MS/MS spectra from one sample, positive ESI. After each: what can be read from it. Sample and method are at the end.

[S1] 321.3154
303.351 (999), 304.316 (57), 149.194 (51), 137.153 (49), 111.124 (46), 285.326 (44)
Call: Ion formula C22H41O+; adduct and structure open. A better scan would help confirm this. Much of the strong signal is not assigned to this ion. Elutes at 2321 s.

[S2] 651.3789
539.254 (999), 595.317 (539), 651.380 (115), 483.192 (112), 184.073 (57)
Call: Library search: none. Ranked ion formulas (unconfirmed): C39H56O6P+ (score 0.15, explains 100%). Precursor loses C4H8 to 595.317. Elutes at 2349 s.

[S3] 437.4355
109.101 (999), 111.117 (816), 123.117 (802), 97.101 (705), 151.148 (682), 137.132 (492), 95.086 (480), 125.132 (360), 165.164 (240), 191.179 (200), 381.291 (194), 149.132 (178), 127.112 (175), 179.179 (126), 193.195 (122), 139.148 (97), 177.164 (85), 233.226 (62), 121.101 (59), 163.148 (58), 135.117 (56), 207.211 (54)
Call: Likely formula C29H56O2 ([M+H]+, ion C29H57O2+). Estimated probability 0.86. Elutes at 2388 s.
Annotated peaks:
- 95.086 = C7H11+
- 97.101 = C7H13+
- 109.101 = C8H13+
- 111.117 = C8H15+
- 121.101 = C9H13+
- 123.117 = C9H15+
- 125.132 = C9H17+
- 127.112 = C8H15O+
- 135.117 = C10H15+
- 137.132 = C10H17+
- 139.148 = C10H19+
- 149.132 = C11H17+
- 151.148 = C11H19+
- 163.148 = C12H19+
- 165.164 = C12H21+
- 177.164 = C13H21+
- 179.179 = C13H23+
- 191.179 = C14H23+
- 193.195 = C14H25+
- 207.211 = C15H27+
- 233.226 = C17H29+

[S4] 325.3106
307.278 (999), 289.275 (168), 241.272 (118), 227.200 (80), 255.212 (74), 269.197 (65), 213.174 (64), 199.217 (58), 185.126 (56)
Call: Ion formula C21H41O2+; adduct and structure open. A better scan would help confirm this. Much of the strong signal is not assigned to this ion. Elutes at 2395 s.

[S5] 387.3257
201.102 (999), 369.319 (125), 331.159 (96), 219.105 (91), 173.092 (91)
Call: Best ion formula, uncertain: C24H44NaO2+. This ion alone may not settle the call. Elutes at 2364 s.

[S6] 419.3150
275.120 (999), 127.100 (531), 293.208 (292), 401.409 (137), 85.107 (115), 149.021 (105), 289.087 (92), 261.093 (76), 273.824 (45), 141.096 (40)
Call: Ion formula C26H43O4+; adduct and structure open. A better scan would help confirm this. Much of the strong signal is not assigned to this ion. Elutes at 2356 s.

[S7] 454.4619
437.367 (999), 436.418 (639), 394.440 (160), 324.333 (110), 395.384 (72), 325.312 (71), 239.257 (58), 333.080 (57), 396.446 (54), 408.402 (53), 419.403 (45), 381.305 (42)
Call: Best ion formula, uncertain: C29H60NO2+. Much of the strong signal is not assigned to this ion. Elutes at 2387 s.

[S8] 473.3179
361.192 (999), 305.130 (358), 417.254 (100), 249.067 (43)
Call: Likely formula C29H45O3P ([M+H]+, ion C29H46O3P+). Estimated probability 0.75. Elutes at 2327 s.
Annotated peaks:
- 249.067 = C13H14O3P+
- 305.130 = C17H22O3P+ (C12H24 lost)
- 361.192 = C21H30O3P+ (C8H16 lost)
- 417.254 = C25H38O3P+ (C4H8 lost)
Chance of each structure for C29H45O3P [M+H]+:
- bis(2,4-ditert-butylphenyl) methyl phosphite, COP(Oc1ccc(C(C)(C)C)cc1C(C)(C)C)Oc1ccc(C(C)(C)C)cc1C(C)(C)C, p=0.30
- CC(C)(C)c1ccc(OP(C)(=O)Oc2ccc(C(C)(C)C)cc2C(C)(C)C)c(C(C)(C)C)c1, p=0.16
- other, p=0.54

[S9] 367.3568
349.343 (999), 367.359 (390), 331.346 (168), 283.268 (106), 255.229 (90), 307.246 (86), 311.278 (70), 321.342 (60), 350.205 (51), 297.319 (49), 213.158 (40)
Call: Ion formula C24H47O2+; adduct and structure open. A better scan would help confirm this. Elutes at 2353 s.

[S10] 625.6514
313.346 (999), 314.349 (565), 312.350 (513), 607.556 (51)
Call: Best ion formula, uncertain: C40H83N2O2+. What was isolated is the M+2 isotope of that ion. Estimated probability 0.58. Elutes at 2332 s.

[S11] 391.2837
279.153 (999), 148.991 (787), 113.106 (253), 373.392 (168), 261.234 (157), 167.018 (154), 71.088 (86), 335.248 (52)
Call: Ion formula C24H39O4+; adduct and structure open. A better scan would help confirm this. Much of the strong signal is not assigned to this ion. Elutes at 2339 s.

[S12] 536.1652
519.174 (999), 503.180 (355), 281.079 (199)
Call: Reads as siloxane background ion. A better scan would help confirm this. Estimated probability 0.93. Elutes at 2382 s.

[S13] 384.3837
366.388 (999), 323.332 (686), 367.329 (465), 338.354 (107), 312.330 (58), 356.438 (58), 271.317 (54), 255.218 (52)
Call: Ion formula C24H50NO2+; adduct and structure open. Much of the strong signal is not assigned to this ion. Elutes at 2381 s.

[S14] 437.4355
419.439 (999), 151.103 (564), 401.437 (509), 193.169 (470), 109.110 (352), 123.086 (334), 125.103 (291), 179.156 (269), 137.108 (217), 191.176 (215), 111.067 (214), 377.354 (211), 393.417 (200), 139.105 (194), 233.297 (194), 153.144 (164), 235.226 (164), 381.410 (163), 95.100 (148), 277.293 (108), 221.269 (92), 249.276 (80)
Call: Ion formula C29H57O2+; adduct and structure open. A better scan would help confirm this. Much of the strong signal is not assigned to this ion. Elutes at 2325 s.

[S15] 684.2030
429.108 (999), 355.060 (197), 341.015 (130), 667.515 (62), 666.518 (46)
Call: Reads as siloxane background ion. A better scan would help confirm this. Estimated probability 0.93. Elutes at 2385 s.

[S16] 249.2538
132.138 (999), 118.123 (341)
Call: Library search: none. Formula: undetermined. Small ions: 132.138 C7H18NO+, 118.123 C6H16NO+. Elutes at 2395 s.

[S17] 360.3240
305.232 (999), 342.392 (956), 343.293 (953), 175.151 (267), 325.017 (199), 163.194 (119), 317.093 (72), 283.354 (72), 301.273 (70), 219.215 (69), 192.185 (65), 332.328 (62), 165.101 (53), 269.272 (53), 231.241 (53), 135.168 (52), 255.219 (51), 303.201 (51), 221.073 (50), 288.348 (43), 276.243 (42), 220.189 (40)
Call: Best ion formula, uncertain: C22H43NNaO+. This ion alone may not settle the call. Elutes at 2317 s.

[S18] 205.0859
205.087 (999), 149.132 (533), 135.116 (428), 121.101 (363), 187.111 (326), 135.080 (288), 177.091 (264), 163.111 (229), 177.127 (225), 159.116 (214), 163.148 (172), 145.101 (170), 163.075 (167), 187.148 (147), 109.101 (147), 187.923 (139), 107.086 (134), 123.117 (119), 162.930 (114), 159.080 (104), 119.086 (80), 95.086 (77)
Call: Ion formula C12H13O3+; adduct and structure open. A better scan would help confirm this. Elutes at 2375 s.

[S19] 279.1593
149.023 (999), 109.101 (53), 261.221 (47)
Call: Likely formula C16H22O4 ([M+H]+, ion C16H23O4+). Estimated probability 0.95. Elutes at 2364 s.
Annotated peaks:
- 109.101 = C8H13+ (C8H10O4 lost)
- 149.023 = C8H5O3+ (C8H18O lost)
Chance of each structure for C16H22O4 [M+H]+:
- Dibutyl phthalate, CCCCOC(=O)c1ccccc1C(=O)OCCCC, p=0.30
- Diisobutyl phthalate, CC(C)COC(=O)c1ccccc1C(=O)OCC(C)C, p=0.07
- MEHP, CCCCC(CC)COC(=O)c1ccccc1C(=O)O, p=0.05
- other, p=0.58

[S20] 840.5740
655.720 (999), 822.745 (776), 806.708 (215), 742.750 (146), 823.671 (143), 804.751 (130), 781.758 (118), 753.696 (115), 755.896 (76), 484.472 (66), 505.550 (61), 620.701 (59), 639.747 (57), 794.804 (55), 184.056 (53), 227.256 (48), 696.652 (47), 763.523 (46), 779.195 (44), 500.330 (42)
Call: Best ion formula, uncertain: C46H83NO10P+. Much of the strong signal is not assigned to this ion. Elutes at 2329 s.

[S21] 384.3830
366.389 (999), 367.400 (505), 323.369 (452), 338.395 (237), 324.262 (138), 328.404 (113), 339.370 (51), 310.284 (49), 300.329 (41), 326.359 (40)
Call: Best ion formula, uncertain: C24H50NO2+. Much of the strong signal is not assigned to this ion. Elutes at 2319 s.

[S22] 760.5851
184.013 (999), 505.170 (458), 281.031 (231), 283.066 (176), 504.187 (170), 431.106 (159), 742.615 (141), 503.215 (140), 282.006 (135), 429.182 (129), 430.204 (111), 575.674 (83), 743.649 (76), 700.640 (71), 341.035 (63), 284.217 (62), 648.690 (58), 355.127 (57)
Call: Ion formula C42H83NO8P+; adduct and structure open. Elutes at 2403 s.

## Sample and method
Species: Homo sapiens
MS platform: LTQ Orbitrap Velos
Study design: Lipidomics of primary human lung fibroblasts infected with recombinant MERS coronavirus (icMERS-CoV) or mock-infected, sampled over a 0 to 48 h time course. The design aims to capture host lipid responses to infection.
Treatment: icMERS-CoV infection
Time: 48 h
Material: primary lung fibroblasts
Method: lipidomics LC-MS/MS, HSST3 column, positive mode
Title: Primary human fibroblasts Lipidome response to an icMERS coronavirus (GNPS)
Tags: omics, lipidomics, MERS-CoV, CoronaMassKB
